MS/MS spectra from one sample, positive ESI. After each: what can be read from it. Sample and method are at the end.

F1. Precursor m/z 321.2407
57.070:22(C4H9+) 59.050:6(C3H7O+) 69.070:9(C5H9+) 71.086:17(C5H11+) 71.949:6 81.070:14(C6H9+) 85.101:12(C6H13+) 91.890:7 91.893:6 95.086:17(C7H11+) 106.874:5 109.101:16(C8H13+) 123.117:9(C9H15+) 137.133:8(C10H17+) 151.097:7 184.889:16 211.206:6(C14H27O+) 285.243:24(C17H33O3+) 286.247:6 299.131:6 321.240:100(C18H34NaO3+ precursor)
ID: Best ion formula, uncertain: C18H34NaO3+. This ion alone may not settle the call. Elutes at 5.8 min.

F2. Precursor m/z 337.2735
55.055:23(C4H7+) 57.070:15(C4H9+) 67.055:40(C5H7+) 69.070:39(C5H9+) 81.070:52(C6H9+) 83.086:33(C6H11+) 89.060:39 91.054:12(C7H7+) 93.070:12(C7H9+) 95.086:60(C7H11+) 97.101:16(C7H13+) 105.070:9(C8H9+) 107.086:12(C8H11+) 109.101:22(C8H13+) 121.101:12(C9H13+) 133.065:74(C9H9O+) 133.086:10 135.117:13(C10H15+) 151.097:45 189.127:100 263.237:11(C18H31O+) 337.274:65(C21H37O3+ precursor)
ID: The ion is C21H37O3+. Elutes at 6.0 min.

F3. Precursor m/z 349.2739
57.070:23(C4H9+) 67.055:11(C5H7+) 69.070:17(C5H9+) 71.086:22(C5H11+) 81.070:14(C6H9+) 83.086:14(C6H11+) 89.060:55 91.892:12 95.086:16(C7H11+) 107.070:9(C4H11O3+) 109.101:12(C8H13+) 123.081:31(C8H11O+) 123.117:7(C9H15+) 133.086:9 151.097:55 179.143:45(C12H19O+) 239.237:7(C16H31O+) 293.211:21(C18H29O3+) 294.215:7 313.274:21 314.276:12 349.274:100(C22H37O3+ precursor)
ID: C22H37O3+; most likely C22H36O3 as [M+H]+. No structure assigned. Elutes at 6.5 min.
Ranked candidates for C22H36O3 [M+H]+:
- 22% 12,15-Epoxy-13,14-dimethyleicosa-10,12,14-trienoic acid, CCCCCc1oc(C=CCCCCCCCCC(=O)O)c(C)c1C
- 78% not listed

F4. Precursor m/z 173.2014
58.066:6(C3H8N+) 67.945:3 72.081:14(C4H10N+) 84.946:3 86.097:9(C5H12N+) 91.890:8 95.060:3 99.955:3 100.112:100(C6H14N+) 101.116:13 101.955:3 102.091:4 118.087:3 119.086:4 128.143:48(C8H18N+) 129.147:5 130.040:14 131.930:4 133.931:5 138.055:4 168.054:4 173.201:10(C10H25N2+ precursor)
ID: C10H25N2+; most likely C10H24N2 as [M+H]+. No structure assigned. Likely class: Organonitrogen compounds. A better scan would help confirm this. Elutes at 6.7 min.

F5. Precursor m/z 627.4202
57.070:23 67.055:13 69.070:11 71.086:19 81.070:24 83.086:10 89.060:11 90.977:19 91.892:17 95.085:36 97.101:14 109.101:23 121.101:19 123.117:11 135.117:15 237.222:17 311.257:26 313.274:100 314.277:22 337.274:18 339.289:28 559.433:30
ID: By mass alone: 135.117 C10H15+, 123.117 C9H15+, 121.101 C9H13+, 109.101 C8H13+, 97.101 C7H13+, 95.085 C7H11+, 89.060 C4H9O2+, 83.086 C6H11+, 81.070 C6H9+, 71.086 C5H11+, 69.070 C5H9+, 67.055 C5H7+, 57.070 C4H9+. Formula: undetermined. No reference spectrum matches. Elutes at 6.8 min.

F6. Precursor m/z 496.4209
54.922:5 56.925:4 57.070:7(C4H9+) 71.086:6(C5H11+) 71.933:5 87.044:7(C4H7O2+) 88.938:6 89.060:100 95.086:8(C7H11+) 116.036:6 133.086:46 140.990:6 177.112:7 199.039:7 229.824:6 281.217:6 283.175:23(C12H27O7+) 293.690:7
ID: C26H58NO7+; most likely C26H54O7 as [M+NH4]+. No structure assigned. Elutes at 7.1 min.
Ranked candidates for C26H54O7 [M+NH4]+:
- 30% 3,6,9,12,15,18-Hexaoxadotriacontan-1-ol, CCCCCCCCCCCCCCOCCOCCOCCOCCOCCOCCO
- 7% CCCCCCCCCCCCC(C)OCCOCCOCCOCCOCCOCCO (in silico)
- 63% not listed

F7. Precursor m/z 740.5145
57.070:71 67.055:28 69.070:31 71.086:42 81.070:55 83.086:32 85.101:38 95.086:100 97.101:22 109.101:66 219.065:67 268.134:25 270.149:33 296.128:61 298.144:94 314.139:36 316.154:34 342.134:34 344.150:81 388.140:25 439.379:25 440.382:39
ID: By mass alone: 109.101 C8H13+, 97.101 C7H13+, 95.086 C7H11+, 85.101 C6H13+, 83.086 C6H11+, 81.070 C6H9+, 71.086 C5H11+, 69.070 C5H9+, 67.055 C5H7+. Formula: undetermined. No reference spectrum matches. Elutes at 7.2 min.

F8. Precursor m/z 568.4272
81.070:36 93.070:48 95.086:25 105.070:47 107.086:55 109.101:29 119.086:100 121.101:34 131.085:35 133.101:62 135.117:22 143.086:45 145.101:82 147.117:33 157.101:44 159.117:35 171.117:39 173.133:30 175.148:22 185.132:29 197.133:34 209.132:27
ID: By mass alone: 173.133 C13H17+, 171.117 C13H15+, 159.117 C12H15+, 157.101 C12H13+, 147.117 C11H15+, 145.101 C11H13+, 143.086 C11H11+, 135.117 C10H15+, 133.101 C10H13+, 131.085 C10H11+, 121.101 C9H13+, 119.086 C9H11+, 109.101 C8H13+, 107.086 C8H11+, 105.070 C8H9+, 95.086 C7H11+, 93.070 C7H9+, 81.070 C6H9+. Formula: undetermined. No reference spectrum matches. Elutes at 7.2 min.

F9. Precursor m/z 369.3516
55.055:23(C4H7+) 57.070:36(C4H9+) 69.070:25(C5H9+) 71.086:44(C5H11+) 81.070:54(C6H9+) 83.086:44(C6H11+) 85.076:41 95.086:57(C7H11+) 101.060:54 105.070:27(C8H9+) 109.101:55(C8H13+) 111.044:77 111.117:23(C8H15+) 129.055:100 133.101:26(C10H13+) 135.117:69(C10H15+) 147.065:60 147.117:91(C11H15+) 149.132:37(C11H17+) 161.133:65(C12H17+) 175.149:36(C13H19+) 369.352:97(C27H45+ precursor)
ID: The ion is C27H45+. Likely class: Steroids and steroid derivatives. Elutes at 7.2 min.

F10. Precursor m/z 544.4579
57.034:14(C3H5O+) 57.070:45(C4H9+) 67.055:12(C5H7+) 69.070:17(C5H9+) 71.086:21(C5H11+) 81.070:26(C6H9+) 83.086:19(C6H11+) 85.101:12(C6H13+) 91.893:11 95.086:52(C7H11+) 97.101:12(C7H13+) 109.101:24(C8H13+) 123.117:11(C9H15+) 127.112:11(C8H15O+) 229.180:14(C13H25O3+) 257.211:100(C15H29O3+) 258.215:18 285.242:19(C17H33O3+) 327.253:23(C19H35O4+) 328.256:10 509.422:17(C31H57O5+) 510.422:10
ID: Best ion formula, uncertain: C31H62NO6+. Elutes at 7.4 min.

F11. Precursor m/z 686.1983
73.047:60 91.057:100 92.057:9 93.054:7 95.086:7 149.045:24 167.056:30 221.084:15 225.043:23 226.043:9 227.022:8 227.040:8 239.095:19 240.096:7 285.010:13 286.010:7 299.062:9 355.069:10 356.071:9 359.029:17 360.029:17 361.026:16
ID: Reads as siloxane background ion. Elutes at 7.5 min.

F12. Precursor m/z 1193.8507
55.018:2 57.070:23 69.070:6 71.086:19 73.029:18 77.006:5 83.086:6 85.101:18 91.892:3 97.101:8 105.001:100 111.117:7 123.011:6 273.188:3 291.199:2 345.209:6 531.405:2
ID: By mass alone: 111.117 C8H15+, 97.101 C7H13+, 85.101 C6H13+, 83.086 C6H11+, 73.029 C3H5O2+, 71.086 C5H11+, 69.070 C5H9+, 57.070 C4H9+. Formula: undetermined. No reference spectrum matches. Elutes at 7.8 min.

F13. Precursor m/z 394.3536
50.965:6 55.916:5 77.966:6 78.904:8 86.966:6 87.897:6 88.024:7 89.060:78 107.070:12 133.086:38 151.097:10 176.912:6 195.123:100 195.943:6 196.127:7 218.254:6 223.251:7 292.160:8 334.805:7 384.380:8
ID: By mass alone: 151.097 C6H15O4+, 133.086 C6H13O3+, 107.070 C4H11O3+, 89.060 C4H9O2+. Often a marker: 133.086 (polyethylene glycol unit), 89.060 (polyethylene glycol unit); isomers are possible. Formula: undetermined. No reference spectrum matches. Elutes at 8.1 min.

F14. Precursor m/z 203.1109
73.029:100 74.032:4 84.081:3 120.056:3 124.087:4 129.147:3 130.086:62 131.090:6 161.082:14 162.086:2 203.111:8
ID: The ion is C9H16NO4+. What was isolated is the M+1 isotope of that ion. Elutes at 8.1 min.

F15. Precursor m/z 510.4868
75.082:5 82.065:10(C5H8N+) 89.060:16 91.891:21 133.086:6 153.848:5 189.195:6 208.206:6(C14H26N+) 236.238:12(C16H30N+) 243.175:6 252.269:13(C17H34N+) 264.269:100(C18H34N+) 265.272:17 287.757:5 308.277:6 378.934:6
ID: A weak lead: Cer 32:1;O2, C32H63NO3, [M+H]+. A better scan would help confirm this. Elutes at 8.1 min.

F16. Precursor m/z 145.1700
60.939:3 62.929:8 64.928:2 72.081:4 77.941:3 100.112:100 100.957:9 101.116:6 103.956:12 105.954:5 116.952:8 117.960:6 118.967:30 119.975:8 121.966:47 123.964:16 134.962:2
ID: C8H21N2+; most likely C8H20N2 as [M+H]+. No structure assigned. Some main peaks are unassigned, so the spectrum may be mixed. Elutes at 8.2 min.

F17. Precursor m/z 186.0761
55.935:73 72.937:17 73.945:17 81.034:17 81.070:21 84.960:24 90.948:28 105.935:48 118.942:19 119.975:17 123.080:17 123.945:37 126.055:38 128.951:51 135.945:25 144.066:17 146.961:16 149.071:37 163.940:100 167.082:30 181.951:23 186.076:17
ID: Best ion formula, uncertain: C8H12NO4+. This ion alone may not settle the call. Some main peaks are unassigned, so the spectrum may be mixed. Elutes at 9.8 min.

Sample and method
Source: Homo sapiens
MS platform: Q Exactive
Study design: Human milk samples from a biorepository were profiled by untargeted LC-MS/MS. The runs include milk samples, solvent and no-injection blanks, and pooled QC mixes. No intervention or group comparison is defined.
Material: human milk
MassIVE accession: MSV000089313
